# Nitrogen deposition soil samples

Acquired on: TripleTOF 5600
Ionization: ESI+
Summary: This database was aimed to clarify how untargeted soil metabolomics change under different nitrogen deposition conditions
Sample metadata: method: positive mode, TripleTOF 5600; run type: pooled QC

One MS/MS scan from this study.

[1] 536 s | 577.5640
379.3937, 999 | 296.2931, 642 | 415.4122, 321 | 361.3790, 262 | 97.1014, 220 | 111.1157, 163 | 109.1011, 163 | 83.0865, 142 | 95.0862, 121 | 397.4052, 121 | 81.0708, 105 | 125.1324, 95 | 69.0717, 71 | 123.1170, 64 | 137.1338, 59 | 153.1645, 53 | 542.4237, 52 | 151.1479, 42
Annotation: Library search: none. Formula: undetermined. Fragments with one fitting formula: 153.1645 C11H21+, 137.1338 C10H17+, 125.1324 C9H17+, 123.1170 C9H15+, 111.1157 C8H15+, 97.1014 C7H13+, 95.0862 C7H11+, 83.0865 C6H11+, 81.0708 C6H9+.
